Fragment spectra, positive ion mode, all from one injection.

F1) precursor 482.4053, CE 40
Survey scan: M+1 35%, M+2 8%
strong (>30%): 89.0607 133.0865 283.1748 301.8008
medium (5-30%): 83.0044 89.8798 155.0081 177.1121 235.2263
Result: Composition C25H56NO7+; not identified further. This scan alone may not settle the call. Eluted at 1.4 min.

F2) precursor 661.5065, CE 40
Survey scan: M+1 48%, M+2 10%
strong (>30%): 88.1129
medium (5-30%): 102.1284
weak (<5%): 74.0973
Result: By mass alone: 102.1284 C6H16N+, 88.1129 C5H14N+. Candidate ion formulas, none certain: C39H70N2O4P+ (score 0.15, explains 87%). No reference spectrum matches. Eluted at 1.5 min.

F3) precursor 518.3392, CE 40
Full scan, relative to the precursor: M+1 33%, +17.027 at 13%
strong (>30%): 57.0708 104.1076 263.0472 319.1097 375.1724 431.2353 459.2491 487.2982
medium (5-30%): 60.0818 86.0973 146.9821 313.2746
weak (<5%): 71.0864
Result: By mass alone: 104.1076 C5H14NO+, 86.0973 C5H12N+, 57.0708 C4H9+. No formula scored well. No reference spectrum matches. Eluted at 1.5 min.

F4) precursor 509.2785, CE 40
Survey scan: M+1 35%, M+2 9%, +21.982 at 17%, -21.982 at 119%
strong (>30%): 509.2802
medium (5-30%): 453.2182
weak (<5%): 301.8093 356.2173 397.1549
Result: Mass differences fit C4H8 to 453.2182. Tentatively CC(C)(C)c1cc2c(c(C(C)(C)C)c1)OP(=O)(O)Oc1c(cc(C(C)(C)C)cc1C(C)(C)C)C2 (C29H43O4P, [M+Na]+). Another ion of the same compound would help confirm this. Eluted at 1.5 min.

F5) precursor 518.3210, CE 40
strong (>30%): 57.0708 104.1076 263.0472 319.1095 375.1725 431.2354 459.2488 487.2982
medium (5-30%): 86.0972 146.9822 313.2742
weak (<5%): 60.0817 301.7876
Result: Probably LPC 16:0, C24H50NO7P, as [M+Na]+. The spectrum may be mixed. Eluted at 1.5 min.

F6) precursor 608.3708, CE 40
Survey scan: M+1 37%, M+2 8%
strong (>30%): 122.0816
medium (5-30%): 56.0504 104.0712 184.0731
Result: By mass alone: 122.0816 C4H12NO3+, 104.0712 C4H10NO2+. No formula scored well. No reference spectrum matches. Eluted at 1.5 min.

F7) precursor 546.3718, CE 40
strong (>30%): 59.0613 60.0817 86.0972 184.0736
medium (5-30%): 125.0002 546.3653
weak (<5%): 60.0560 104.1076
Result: By mass alone: 86.0972 C5H12N+, 60.0817 C3H10N+, 59.0613 C2H7N2+. No formula scored well. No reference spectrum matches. The spectrum may be mixed. Eluted at 1.5 min.

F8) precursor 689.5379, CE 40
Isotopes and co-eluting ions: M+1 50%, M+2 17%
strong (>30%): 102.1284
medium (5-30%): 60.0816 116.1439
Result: By mass alone: 116.1439 C7H18N+, 102.1284 C6H16N+, 60.0816 C3H10N+. No formula scored well. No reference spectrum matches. Eluted at 1.5 min.

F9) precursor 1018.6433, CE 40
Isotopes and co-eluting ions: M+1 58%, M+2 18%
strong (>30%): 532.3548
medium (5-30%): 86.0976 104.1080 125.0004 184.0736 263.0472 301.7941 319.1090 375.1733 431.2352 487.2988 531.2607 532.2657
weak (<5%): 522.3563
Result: By mass alone: 104.1080 C5H14NO+, 86.0976 C5H12N+. No formula scored well. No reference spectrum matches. Eluted at 1.5 min.

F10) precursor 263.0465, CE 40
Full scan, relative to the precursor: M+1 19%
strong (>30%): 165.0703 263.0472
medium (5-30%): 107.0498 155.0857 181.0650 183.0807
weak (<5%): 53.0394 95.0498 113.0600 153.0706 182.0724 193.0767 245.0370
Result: Mass differences fit HPO3 to 183.0807, H3PO4 to 165.0703. C13H12O4P+; most likely C13H11O4P as [M+H]+. No structure assigned. Eluted at 1.5 min.
Structure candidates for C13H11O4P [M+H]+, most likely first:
9H-fluoren-1-yl dihydrogen phosphate, O=P(O)(O)Oc1cccc2c1Cc1ccccc1-2 0.17
11-hydroxy-5H-benzo[d][1,3,2]benzodioxaphosphocine 11-oxide, O=P1(O)Oc2ccccc2Cc2ccccc2O1 0.08
O=P1(O)Oc2ccccc2C(c2ccccc2)O1 (in silico) 0.04
something else 0.71

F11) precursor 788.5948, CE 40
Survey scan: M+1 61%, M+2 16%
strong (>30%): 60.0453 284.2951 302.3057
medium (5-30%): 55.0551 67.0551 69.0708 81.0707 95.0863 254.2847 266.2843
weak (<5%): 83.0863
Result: By mass alone: 95.0863 C7H11+, 81.0707 C6H9+, 69.0708 C5H9+, 67.0551 C5H7+, 60.0453 C2H6NO+. No formula scored well. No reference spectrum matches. Eluted at 1.5 min.

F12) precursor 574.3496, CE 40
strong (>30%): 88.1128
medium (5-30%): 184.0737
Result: By mass alone: 88.1128 C5H14N+. Candidate ion formulas, none certain: C29H53NO8P+ (score 0.71, explains 100%). Top candidate: [M+H]+ of C29H52NO8P. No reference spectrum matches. The spectrum may be mixed. Eluted at 1.5 min.

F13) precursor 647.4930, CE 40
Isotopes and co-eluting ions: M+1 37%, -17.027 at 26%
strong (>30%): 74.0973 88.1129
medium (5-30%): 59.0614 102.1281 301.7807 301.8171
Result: By mass alone: 102.1281 C6H16N+, 88.1129 C5H14N+, 74.0973 C4H12N+. Candidate ion formulas, none certain: C45H63N2O+ (score 0.11, explains 53%). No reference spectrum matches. Eluted at 1.5 min.

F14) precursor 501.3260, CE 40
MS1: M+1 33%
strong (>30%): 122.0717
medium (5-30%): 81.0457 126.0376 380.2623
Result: By mass alone: 122.0717 C6H8N3+, 81.0457 C4H5N2+. No formula scored well. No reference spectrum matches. Eluted at 1.5 min.

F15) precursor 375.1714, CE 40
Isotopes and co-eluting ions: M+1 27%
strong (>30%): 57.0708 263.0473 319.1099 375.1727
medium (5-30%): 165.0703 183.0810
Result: Mass differences fit C4H8 to 319.1099. Tentative composition C21H28O4P+. Eluted at 1.5 min.

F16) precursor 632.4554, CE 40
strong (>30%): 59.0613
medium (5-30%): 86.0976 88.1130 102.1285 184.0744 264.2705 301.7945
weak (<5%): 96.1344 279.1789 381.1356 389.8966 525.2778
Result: By mass alone: 102.1285 C6H16N+, 88.1130 C5H14N+, 86.0976 C5H12N+, 59.0613 C2H7N2+. No formula scored well. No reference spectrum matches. Eluted at 1.5 min.

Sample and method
Species: Homo sapiens; Rickettsia parkeri
Instrument: Thermo Q Exactive HF hybrid Orbitrap
Strain: A549
Time: 4 days
Treatment: Rickettsia parkeri infection
Material: A549 cells
Title: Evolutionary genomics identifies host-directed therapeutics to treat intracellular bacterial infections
